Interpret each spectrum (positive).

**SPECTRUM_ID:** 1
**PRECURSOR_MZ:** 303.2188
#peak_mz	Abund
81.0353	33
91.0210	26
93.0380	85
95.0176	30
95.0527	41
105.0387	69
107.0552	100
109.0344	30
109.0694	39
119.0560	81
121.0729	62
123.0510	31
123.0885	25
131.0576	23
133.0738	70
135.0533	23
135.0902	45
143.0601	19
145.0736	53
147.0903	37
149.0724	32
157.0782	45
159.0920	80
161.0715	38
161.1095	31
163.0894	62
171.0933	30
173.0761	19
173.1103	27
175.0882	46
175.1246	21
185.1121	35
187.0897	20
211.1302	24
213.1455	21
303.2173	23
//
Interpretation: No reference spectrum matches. No formula scored well. By mass alone: 159.0920 C10H11N2+, 143.0601 C9H7N2+. Often a marker: 159.0920 (tryptophan immonium); isomers are possible. Observed at 1.9 min.

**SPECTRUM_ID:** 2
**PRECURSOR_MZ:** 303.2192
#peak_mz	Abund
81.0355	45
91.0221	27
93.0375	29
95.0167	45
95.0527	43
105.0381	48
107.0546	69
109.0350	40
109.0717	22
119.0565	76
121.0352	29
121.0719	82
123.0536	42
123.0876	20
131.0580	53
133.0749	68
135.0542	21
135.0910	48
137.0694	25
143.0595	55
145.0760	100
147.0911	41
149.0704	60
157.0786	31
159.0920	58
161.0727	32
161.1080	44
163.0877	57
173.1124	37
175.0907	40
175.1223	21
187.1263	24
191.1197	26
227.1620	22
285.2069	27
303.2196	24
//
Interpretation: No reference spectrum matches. No formula scored well. Losses from the precursor: H2O to 285.2069. By mass alone: 159.0920 C10H11N2+, 147.0911 C9H11N2+, 145.0760 C9H9N2+. Often a marker: 159.0920 (tryptophan immonium); isomers are possible. Observed at 0.7 min.

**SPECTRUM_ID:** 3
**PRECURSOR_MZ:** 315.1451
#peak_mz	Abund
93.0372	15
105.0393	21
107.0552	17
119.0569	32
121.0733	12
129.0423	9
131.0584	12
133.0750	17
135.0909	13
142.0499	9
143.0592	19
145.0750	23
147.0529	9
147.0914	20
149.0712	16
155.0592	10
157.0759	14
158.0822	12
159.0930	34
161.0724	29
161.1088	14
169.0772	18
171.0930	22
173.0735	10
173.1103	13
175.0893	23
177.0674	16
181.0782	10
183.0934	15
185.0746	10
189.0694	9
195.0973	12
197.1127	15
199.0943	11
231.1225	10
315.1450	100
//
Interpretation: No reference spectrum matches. No formula scored well. By mass alone: 157.0759 C10H9N2+, 147.0914 C9H11N2+, 142.0499 C6H8NO3+. Observed at 1.0 min.

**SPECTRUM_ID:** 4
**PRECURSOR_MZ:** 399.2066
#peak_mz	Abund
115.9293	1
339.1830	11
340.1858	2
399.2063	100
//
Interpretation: Tentative composition C26H27N2O2+. A better scan would help confirm this. Observed at 1.5 min.

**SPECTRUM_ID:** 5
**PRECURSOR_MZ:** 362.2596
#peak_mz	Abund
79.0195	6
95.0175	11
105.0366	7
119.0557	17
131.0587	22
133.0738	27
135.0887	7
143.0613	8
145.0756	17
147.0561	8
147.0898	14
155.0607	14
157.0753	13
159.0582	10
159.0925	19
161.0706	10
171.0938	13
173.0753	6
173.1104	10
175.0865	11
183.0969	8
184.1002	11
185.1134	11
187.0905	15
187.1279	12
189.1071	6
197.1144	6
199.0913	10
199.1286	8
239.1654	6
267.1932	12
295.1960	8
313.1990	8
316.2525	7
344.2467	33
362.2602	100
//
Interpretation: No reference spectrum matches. No formula scored well. Losses from the precursor: CH2O2 to 316.2525. By mass alone: 145.0756 C9H9N2+. Observed at 0.6 min.

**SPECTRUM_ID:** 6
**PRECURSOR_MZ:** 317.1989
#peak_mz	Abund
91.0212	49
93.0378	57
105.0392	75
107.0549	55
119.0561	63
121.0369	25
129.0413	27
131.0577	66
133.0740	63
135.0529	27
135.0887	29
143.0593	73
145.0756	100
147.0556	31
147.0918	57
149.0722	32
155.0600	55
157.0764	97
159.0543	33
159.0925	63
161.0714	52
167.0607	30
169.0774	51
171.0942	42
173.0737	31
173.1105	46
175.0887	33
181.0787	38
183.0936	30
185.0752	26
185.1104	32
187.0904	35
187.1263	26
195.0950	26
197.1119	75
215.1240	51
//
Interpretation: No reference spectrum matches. No formula scored well. By mass alone: 167.0607 C11H7N2+, 157.0764 C10H9N2+, 147.0918 C9H11N2+, 145.0756 C9H9N2+. Observed at 1.6 min.

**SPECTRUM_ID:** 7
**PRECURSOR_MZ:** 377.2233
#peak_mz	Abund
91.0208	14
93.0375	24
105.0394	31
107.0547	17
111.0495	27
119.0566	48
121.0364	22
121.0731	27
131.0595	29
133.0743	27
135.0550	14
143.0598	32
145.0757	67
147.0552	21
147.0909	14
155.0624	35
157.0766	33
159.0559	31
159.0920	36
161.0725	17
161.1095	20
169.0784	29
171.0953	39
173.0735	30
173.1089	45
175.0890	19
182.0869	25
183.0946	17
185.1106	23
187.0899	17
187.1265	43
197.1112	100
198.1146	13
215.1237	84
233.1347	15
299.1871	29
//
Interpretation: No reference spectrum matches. No formula scored well. By mass alone: 159.0920 C10H11N2+, 157.0766 C10H9N2+, 145.0757 C9H9N2+, 143.0598 C9H7N2+. Often a marker: 159.0920 (tryptophan immonium); isomers are possible. Observed at 1.5 min.

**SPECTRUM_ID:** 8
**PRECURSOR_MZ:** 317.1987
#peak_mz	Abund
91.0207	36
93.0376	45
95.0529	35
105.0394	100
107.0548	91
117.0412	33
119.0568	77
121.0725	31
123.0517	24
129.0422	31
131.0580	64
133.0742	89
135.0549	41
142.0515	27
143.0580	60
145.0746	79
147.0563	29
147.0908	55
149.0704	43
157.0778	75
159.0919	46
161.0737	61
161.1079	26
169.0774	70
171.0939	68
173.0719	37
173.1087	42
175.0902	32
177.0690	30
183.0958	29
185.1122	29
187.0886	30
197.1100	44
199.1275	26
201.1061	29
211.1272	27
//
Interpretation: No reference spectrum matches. No formula scored well. By mass alone: 161.1079 C10H13N2+, 159.0919 C10H11N2+. Often a marker: 159.0919 (tryptophan immonium); isomers are possible. Observed at 2.3 min.

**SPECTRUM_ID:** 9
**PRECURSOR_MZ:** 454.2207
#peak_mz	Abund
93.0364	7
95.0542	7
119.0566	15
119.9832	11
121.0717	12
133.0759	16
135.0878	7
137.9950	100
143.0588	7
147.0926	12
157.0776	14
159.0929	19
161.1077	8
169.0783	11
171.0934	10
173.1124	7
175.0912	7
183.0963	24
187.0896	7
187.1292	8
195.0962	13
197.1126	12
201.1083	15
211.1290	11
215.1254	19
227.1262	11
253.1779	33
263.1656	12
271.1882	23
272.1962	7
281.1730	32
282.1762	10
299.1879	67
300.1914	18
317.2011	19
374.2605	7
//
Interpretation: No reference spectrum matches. No formula scored well. By mass alone: 161.1077 C10H13N2+, 133.0759 C8H9N2+. Observed at 0.4 min.

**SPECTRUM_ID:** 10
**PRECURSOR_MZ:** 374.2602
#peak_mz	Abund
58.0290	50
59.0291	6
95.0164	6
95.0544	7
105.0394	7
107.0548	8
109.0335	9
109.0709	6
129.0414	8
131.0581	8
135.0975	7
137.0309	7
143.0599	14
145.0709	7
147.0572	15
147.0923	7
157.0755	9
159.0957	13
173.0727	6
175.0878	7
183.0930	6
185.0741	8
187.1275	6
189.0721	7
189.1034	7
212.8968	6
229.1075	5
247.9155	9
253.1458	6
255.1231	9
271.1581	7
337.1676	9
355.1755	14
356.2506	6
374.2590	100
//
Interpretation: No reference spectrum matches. No formula scored well. By mass alone: 157.0755 C10H9N2+, 143.0599 C9H7N2+, 58.0290 C2H4NO+. Observed at 0.5 min.

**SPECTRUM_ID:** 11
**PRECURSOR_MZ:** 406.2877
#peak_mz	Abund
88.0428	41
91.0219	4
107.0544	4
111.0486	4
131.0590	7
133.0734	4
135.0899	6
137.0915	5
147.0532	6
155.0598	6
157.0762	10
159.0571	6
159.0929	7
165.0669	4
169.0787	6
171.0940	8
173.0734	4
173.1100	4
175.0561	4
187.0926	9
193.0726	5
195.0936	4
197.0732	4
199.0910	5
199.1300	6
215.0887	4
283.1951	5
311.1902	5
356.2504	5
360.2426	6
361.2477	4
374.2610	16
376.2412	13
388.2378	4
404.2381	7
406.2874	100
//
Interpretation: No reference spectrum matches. No formula scored well. Losses from the precursor: CH4O to 374.2610. By mass alone: 157.0762 C10H9N2+. Observed at 0.4 min.

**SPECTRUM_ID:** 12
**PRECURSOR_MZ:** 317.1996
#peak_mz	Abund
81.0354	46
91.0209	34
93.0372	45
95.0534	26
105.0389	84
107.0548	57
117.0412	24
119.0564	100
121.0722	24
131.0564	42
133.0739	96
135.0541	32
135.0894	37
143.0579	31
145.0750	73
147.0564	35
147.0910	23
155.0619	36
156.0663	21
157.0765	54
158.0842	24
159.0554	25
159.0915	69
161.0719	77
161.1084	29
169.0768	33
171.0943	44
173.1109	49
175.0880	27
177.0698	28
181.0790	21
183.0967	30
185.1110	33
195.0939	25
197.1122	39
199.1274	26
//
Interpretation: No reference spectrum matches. No formula scored well. By mass alone: 159.0915 C10H11N2+, 157.0765 C10H9N2+, 147.0910 C9H11N2+. Often a marker: 159.0915 (tryptophan immonium); isomers are possible. Observed at 1.1 min.

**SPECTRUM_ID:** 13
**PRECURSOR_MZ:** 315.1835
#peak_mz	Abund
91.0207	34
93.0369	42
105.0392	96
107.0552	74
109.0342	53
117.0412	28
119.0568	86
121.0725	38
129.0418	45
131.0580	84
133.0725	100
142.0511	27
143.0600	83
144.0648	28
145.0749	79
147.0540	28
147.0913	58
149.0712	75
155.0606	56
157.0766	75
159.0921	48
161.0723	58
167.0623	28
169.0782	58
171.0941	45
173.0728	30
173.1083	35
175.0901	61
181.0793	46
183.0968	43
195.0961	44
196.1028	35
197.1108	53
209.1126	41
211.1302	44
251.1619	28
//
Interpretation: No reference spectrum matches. No formula scored well. By mass alone: 159.0921 C10H11N2+, 157.0766 C10H9N2+, 147.0913 C9H11N2+, 143.0600 C9H7N2+. Often a marker: 159.0921 (tryptophan immonium); isomers are possible. Observed at 0.6 min.

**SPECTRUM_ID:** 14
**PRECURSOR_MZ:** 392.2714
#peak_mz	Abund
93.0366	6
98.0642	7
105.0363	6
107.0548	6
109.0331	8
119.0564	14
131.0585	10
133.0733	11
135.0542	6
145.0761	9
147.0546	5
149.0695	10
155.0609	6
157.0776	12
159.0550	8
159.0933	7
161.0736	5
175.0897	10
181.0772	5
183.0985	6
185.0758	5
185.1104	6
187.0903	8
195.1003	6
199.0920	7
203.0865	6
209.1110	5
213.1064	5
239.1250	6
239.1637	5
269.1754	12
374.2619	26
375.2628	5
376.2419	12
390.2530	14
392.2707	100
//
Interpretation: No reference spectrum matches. No formula scored well. By mass alone: 155.0609 C10H7N2+, 145.0761 C9H9N2+. Observed at 0.3 min.

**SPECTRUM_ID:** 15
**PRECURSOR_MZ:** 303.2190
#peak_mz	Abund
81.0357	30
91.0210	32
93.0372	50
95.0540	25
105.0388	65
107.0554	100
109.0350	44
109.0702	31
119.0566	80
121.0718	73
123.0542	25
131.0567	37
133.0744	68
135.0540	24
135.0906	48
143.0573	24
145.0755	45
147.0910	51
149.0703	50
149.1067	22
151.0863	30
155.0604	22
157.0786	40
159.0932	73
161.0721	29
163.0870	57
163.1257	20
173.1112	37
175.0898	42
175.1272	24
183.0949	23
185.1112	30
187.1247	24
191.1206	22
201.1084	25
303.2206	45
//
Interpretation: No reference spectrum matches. No formula scored well. By mass alone: 151.0863 C8H11N2O+, 149.1067 C9H13N2+, 145.0755 C9H9N2+. Observed at 1.3 min.

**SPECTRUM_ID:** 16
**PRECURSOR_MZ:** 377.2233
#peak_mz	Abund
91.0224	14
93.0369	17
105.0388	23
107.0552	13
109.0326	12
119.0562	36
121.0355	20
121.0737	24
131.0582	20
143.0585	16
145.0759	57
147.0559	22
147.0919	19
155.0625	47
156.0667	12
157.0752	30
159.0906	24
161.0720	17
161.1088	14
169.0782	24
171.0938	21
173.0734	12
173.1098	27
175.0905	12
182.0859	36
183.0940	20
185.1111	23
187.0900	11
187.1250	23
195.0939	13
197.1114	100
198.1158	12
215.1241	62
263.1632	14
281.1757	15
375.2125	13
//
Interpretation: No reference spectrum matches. No formula scored well. By mass alone: 147.0919 C9H11N2+, 145.0759 C9H9N2+. Observed at 2.2 min.

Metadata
Source: Sarcophyton glaucum
MS platform: maXis
Genotype: clade F
Method: C18 reverse phase, ESI positive, maXis
Latitude and longitude as deposited: 7.27 N, 134.53 E
Material: soft coral tissue, dried
Extract: dichloromethane-methanol (1:1)
Project: Sarcophyton coral samples from Palau
